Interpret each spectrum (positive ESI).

{"title": "F1", "precursorMz": 227.1134, "data": [[97.0651, 65, "C6H9O+"], [103.0549, 49], [104.0584, 67], [106.0697, 85], [107.0211, 57], [110.0732, 999], [111.0526, 54], [111.0803, 62, "C7H11O+"], [114.0679, 102], [116.0753, 97], [120.0817, 64, "C8H10N+"], [121.0416, 101], [122.0761, 56], [125.0728, 49], [136.0721, 78, "C3H10N3O3+ loss of C6H5N"], [137.0897, 63], [139.0890, 61], [142.0872, 133, "C7H12NO2+ loss of C2H3N3O"], [146.0638, 136], [149.0334, 56, "C7H5N2O2+ loss of C2H10N2O"], [152.0827, 78, "C7H10N3O+ loss of C2H5NO2"], [156.0800, 221], [164.0839, 138], [167.0366, 51], [182.0043, 59], [184.0207, 69], [193.0558, 87], [199.0550, 61], [209.1292, 49], [211.1153, 57]]}
Assignment: [M+H]+ of C9H14N4O3; a weak lead is Carnosine, NCCC(=O)NC(Cc1cnc[nH]1)C(=O)O or something close to it. Eluted at 29 s.
Candidates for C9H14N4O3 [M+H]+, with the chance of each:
- Carnosine, NCCC(=O)NC(Cc1cnc[nH]1)C(=O)O (0.28)
- Alanylhistidine, CC(N)C(=O)NC(Cc1cnc[nH]1)C(=O)O (0.09)
- none of these (0.63)

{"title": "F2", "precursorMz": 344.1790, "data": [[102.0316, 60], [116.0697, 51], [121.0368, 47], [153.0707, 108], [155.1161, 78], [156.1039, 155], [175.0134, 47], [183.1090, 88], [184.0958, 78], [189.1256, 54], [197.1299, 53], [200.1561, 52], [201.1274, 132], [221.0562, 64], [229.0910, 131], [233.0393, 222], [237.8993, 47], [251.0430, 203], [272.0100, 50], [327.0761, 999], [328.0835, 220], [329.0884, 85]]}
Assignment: Tentative composition C15H26N3O6+. A better scan would help confirm this. Much of the strong signal is not assigned to this ion. Eluted at 108 s.

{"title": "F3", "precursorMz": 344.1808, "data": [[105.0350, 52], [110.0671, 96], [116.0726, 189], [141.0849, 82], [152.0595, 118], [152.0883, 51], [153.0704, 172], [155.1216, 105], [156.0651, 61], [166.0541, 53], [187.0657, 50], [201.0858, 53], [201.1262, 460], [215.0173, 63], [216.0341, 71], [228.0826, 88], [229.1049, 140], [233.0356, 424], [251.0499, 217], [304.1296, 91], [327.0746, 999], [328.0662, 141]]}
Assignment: Tentative composition C15H26N3O6+. A better scan would help confirm this. Much of the strong signal is not assigned to this ion. Eluted at 117 s.

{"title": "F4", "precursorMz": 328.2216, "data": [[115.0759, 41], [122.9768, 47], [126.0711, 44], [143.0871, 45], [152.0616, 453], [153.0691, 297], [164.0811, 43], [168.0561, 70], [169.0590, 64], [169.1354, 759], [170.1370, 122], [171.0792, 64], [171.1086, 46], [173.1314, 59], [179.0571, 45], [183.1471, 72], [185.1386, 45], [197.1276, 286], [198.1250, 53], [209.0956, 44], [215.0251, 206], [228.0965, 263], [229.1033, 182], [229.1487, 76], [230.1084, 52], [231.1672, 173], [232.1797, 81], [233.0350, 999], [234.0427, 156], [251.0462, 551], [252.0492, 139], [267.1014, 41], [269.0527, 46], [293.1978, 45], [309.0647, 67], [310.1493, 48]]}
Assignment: Tentative composition C16H30N3O4+. A better scan would help confirm this. Eluted at 159 s.

{"title": "F5", "precursorMz": 377.1454, "data": [[116.0681, 52], [120.0818, 94, "C8H10N+"], [130.0572, 46], [132.0783, 45], [159.0854, 51], [163.0969, 59], [172.0786, 149], [172.1254, 53], [175.0924, 77], [177.0475, 73], [184.0639, 58], [185.0397, 46], [187.0514, 56, "C10H7N2O2+"], [187.0744, 46], [199.0799, 65], [213.1216, 45], [216.0775, 152, "C11H10N3O2+"], [228.1378, 54, "C15H18NO+"], [231.1518, 57, "C14H19N2O+"], [233.1724, 51], [243.0501, 60, "C11H7N4O3+"], [243.0879, 768], [244.0966, 999, "C14H14NO3+"], [245.0958, 127], [246.0924, 65], [247.0781, 63], [257.0923, 58, "C14H13N2O3+"], [261.1175, 60, "C9H17N4O5+"], [274.1316, 45], [289.1139, 48, "C10H17N4O6+ loss of C7H4"], [290.1172, 49], [299.0922, 46], [357.1213, 53], [358.1235, 46], [375.1295, 46], [377.1456, 159, "precursor"]]}
Assignment: Tentatively Riboflavin, Cc1cc2nc3c(=O)[nH]c(=O)nc-3n(CC(O)C(O)C(O)CO)c2cc1C (C17H20N4O6, [M+H]+). Eluted at 177 s.
Candidates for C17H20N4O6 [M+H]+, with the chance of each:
- Riboflavin, Cc1cc2nc3c(=O)[nH]c(=O)nc-3n(CC(O)C(O)C(O)CO)c2cc1C (0.58)
- none of these (0.42)

{"title": "F6", "precursorMz": 653.3685, "data": [[98.0575, 42], [116.0720, 70, "C5H10NO2+"], [126.0585, 102], [195.1131, 256, "C10H15N2O2+"], [196.1187, 54], [213.1233, 764, "C10H17N2O3+"], [214.1227, 69, "C14H16NO+"], [219.1465, 139, "C8H19N4O3+"], [247.1440, 188, "C14H19N2O2+"], [294.1868, 58, "C20H24NO+"], [310.1722, 526, "C10H24N5O6+"], [311.1822, 123], [407.1496, 60], [407.2277, 999], [408.1706, 46, "C21H22N5O4+"], [408.2283, 159], [409.2310, 51], [413.2153, 48], [441.2467, 61]]}
Assignment: Tentative composition C34H49N6O7+. Eluted at 183 s.

{"title": "F7", "precursorMz": 377.1465, "data": [[120.0815, 88, "C8H10N+"], [149.0105, 53], [159.0855, 56], [167.0567, 54], [172.0853, 75], [175.0868, 120, "C10H11N2O+"], [183.0892, 56], [186.1045, 246], [188.0681, 70], [191.0783, 59, "C5H11N4O4+"], [199.0823, 64, "C7H11N4O3+"], [201.1000, 87], [211.0833, 99, "C8H11N4O3+"], [214.0951, 116], [215.0852, 52], [216.0822, 162, "C16H10N+"], [229.0583, 78], [229.0981, 380, "C13H13N2O2+"], [230.0901, 93], [231.0599, 55, "C8H11N2O6+"], [239.0816, 172, "C14H11N2O2+"], [242.0904, 365], [243.0885, 262], [244.0972, 575, "C14H14NO3+"], [245.0982, 129], [254.2135, 55], [256.0953, 57], [257.1036, 999], [258.1039, 189], [260.0601, 55], [274.1084, 78, "C15H16NO4+"], [282.0845, 328], [300.0995, 141, "C15H14N3O4+ loss of C2H7NO2"], [317.1086, 89], [358.1394, 111], [360.1192, 154, "C17H18N3O6+ loss of NH3"]]}
Assignment: Likely Riboflavin, Cc1cc2nc3c(=O)[nH]c(=O)nc-3n(CC(O)C(O)C(O)CO)c2cc1C (C17H20N4O6, [M+H]+). Likely class: Pteridines and derivatives. Eluted at 186 s.
Candidates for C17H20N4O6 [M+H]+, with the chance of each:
- Riboflavin, Cc1cc2nc3c(=O)[nH]c(=O)nc-3n(CC(O)C(O)C(O)CO)c2cc1C (0.74)
- none of these (0.26)

{"title": "F8", "precursorMz": 653.3658, "data": [[126.0561, 145, "C6H8NO2+"], [167.1174, 88, "C9H15N2O+"], [195.1119, 307], [196.1147, 46], [213.1237, 776, "C10H17N2O3+"], [214.1263, 118], [219.1480, 153], [247.1441, 132, "C14H19N2O2+"], [310.1747, 725], [311.1801, 150], [344.1980, 40], [407.2270, 999], [408.2274, 245], [409.2276, 51, "C23H29N4O3+"]]}
Assignment: Tentative composition C34H49N6O7+. Eluted at 204 s.

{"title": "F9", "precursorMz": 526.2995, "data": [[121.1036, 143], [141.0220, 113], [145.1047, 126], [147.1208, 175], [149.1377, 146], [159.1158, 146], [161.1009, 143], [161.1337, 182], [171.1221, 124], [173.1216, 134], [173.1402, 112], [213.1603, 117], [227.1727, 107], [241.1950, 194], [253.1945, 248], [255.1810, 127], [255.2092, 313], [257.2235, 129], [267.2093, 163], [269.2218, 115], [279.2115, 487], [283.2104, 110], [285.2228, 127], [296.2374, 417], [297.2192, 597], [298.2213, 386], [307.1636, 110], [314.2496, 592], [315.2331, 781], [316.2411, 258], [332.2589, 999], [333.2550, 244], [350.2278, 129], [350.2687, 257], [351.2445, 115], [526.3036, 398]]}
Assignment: Precursor loses C6H8O6 to 350.2687. Tentative formulas, best first: C31H44NO4S+ (93% of fragment height). Eluted at 222 s.

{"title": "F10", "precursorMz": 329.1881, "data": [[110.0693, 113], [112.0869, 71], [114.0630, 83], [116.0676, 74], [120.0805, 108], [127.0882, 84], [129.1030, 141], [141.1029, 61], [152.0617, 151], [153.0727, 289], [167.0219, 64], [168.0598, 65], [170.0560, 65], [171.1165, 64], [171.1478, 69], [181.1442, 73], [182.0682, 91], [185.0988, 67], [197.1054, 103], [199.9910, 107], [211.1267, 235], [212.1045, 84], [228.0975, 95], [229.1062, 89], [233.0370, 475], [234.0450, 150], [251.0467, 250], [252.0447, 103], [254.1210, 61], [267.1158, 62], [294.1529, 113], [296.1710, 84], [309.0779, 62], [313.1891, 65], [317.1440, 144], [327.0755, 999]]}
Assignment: Tentative composition C19H25N2O3+. A better scan would help confirm this. Much of the strong signal is not assigned to this ion. Eluted at 228 s.

{"title": "F11", "precursorMz": 269.1596, "data": [[95.0636, 97], [98.0604, 68, "C5H8NO+"], [110.0736, 999], [111.0725, 64], [112.0907, 62], [120.0868, 72], [125.1042, 55], [129.1039, 105, "C6H13N2O+"], [130.0951, 97], [138.0660, 51, "C6H8N3O+"], [156.0743, 66], [157.1113, 51], [158.0958, 61, "C11H12N+"], [175.1168, 69], [176.0306, 70], [177.0827, 67], [178.1369, 210], [183.1146, 67, "C9H15N2O2+ loss of C3H6N2O"], [184.0946, 69], [189.0084, 61], [194.0530, 50], [195.1127, 72, "C10H15N2O2+ loss of C2H6N2O"], [196.9497, 72], [197.1017, 74, "C8H13N4O2+ loss of C4H8O"], [203.1461, 54], [207.0602, 85], [211.0942, 100], [213.1185, 62], [222.1622, 68], [223.1561, 108, "C11H19N4O+ loss of CH2O2"], [226.1492, 56], [239.1498, 59, "C11H19N4O2+ loss of CH2O"], [250.1435, 62], [251.1506, 54, "C12H19N4O2+ loss of H2O"], [253.1011, 54], [261.1823, 52]]}
Assignment: [M+H]+ of C12H20N4O3; a weak lead is Histidinyl-Isoleucine, CCC(C)C(NC(=O)C(N)Cc1c[nH]cn1)C(=O)O or something close to it. Likely class: Carboxylic acids and derivatives. Eluted at 229 s.
Candidates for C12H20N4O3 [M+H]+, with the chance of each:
- Histidinyl-Isoleucine, CCC(C)C(NC(=O)C(N)Cc1c[nH]cn1)C(=O)O (0.09)
- Histidinyl-Leucine, CC(C)CC(NC(=O)C(N)Cc1c[nH]cn1)C(=O)O (0.05)
- none of these (0.86)

{"title": "F12", "precursorMz": 288.2015, "data": [[98.0621, 123], [112.0849, 345], [116.0732, 190], [119.0821, 98, "C4H11N2O2+"], [125.0667, 85], [140.0802, 157], [145.1019, 104], [146.0636, 140], [150.0663, 83, "C7H8N3O+"], [158.0931, 290, "C6H12N3O2+"], [171.0962, 89], [175.1187, 999, "C6H15N4O2+"], [176.1198, 126], [177.1255, 77], [183.1467, 127], [184.0752, 260], [185.0879, 76], [186.1284, 77], [197.1076, 78], [200.1060, 121], [208.1266, 83], [209.1409, 94, "C10H17N4O+ loss of C2H9NO2"], [211.1095, 98], [212.0727, 86], [212.1299, 320], [217.0620, 89], [217.1093, 82], [220.1004, 79], [225.1670, 144], [228.1395, 121], [228.1718, 288, "C11H22N3O2+ loss of CH4N2O"], [229.1497, 342], [230.1504, 86], [254.1194, 92], [271.1761, 343, "C12H23N4O3+ loss of NH3"], [288.2030, 459, "precursor"]]}
Assignment: Likely formula C12H25N5O3 ([M+H]+, ion C12H26N5O3+). Likely class: Carboxylic acids and derivatives. Eluted at 236 s.

{"title": "F13", "precursorMz": 288.2019, "data": [[98.0637, 192], [110.0776, 70], [112.0898, 318], [116.0710, 108, "C5H10NO2+"], [119.0794, 67], [120.0818, 83, "C8H10N+"], [130.0657, 67, "C9H8N+"], [130.0950, 103], [147.0685, 53], [157.1128, 77], [158.0931, 203, "C6H12N3O2+"], [159.0934, 54, "C10H11N2+"], [166.1217, 147], [170.0665, 74], [175.1201, 999, "C6H15N4O2+"], [176.1227, 124], [184.0709, 88], [185.0793, 60], [192.1528, 56], [195.0867, 53], [208.1438, 52, "C11H18N3O+ loss of CH8N2O2"], [209.1453, 66], [211.1451, 112, "C11H19N2O2+ loss of CH7N3O"], [212.1248, 252], [216.0761, 62], [225.1657, 85], [228.1375, 140], [228.1714, 179, "C11H22N3O2+ loss of CH4N2O"], [229.1367, 466], [242.2038, 72], [244.1198, 53], [245.0485, 52], [254.1347, 55], [271.1747, 373, "C12H23N4O3+ loss of NH3"], [272.1818, 62], [288.2020, 480, "precursor"]]}
Assignment: Tentative composition C12H26N5O3+. Likely class: Carboxylic acids and derivatives. A better scan would help confirm this. Eluted at 238 s.

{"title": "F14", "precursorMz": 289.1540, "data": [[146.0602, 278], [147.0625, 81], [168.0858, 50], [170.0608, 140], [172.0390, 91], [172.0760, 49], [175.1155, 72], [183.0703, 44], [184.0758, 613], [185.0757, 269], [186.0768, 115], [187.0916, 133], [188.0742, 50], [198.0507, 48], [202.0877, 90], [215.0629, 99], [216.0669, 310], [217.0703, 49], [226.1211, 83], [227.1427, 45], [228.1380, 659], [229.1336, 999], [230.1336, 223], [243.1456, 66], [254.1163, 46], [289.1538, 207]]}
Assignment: Precursor loses C2H4O2 to 229.1336. Tentative formulas, best first: C16H21N2O3+ (59% of fragment height). If right, neutral C16H20N2O3, [M+H]+. Assuming C16H21N2O3+: fragment formulas: 254.1163 C16H16NO2+, 229.1336 C14H17N2O+, 228.1380 C15H18NO+, 226.1211 C15H16NO+, 216.0669 C12H10NO3+, 202.0877 C12H12NO2+, 184.0758 C12H10NO+, 172.0760 C11H10NO+, 172.0390 C10H6NO2+, 170.0608 C11H8NO+, 146.0602 C9H8NO+. Eluted at 240 s.

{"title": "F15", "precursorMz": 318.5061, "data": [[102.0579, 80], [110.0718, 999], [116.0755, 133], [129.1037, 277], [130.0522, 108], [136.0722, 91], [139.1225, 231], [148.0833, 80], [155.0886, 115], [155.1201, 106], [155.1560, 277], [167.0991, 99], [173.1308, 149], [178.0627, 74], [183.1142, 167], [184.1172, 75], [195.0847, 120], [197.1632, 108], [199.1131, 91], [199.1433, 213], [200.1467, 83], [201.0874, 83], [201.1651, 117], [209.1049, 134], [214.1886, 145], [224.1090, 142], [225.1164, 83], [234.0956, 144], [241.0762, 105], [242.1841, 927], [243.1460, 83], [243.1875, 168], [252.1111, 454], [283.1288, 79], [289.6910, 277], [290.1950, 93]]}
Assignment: No annotation. Eluted at 250 s.

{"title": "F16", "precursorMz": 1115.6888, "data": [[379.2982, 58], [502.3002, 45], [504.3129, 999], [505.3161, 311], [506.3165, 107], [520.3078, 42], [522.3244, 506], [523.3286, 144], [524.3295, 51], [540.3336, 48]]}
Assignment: The ion is C58H103N2O14S2+. Eluted at 263 s.

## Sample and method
Source given for the study: animalia
Acquired on: maXis
Preparation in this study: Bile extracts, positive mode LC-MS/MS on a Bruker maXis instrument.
Run details: material: bile; method: positive mode LC-MS/MS, maXis
Project: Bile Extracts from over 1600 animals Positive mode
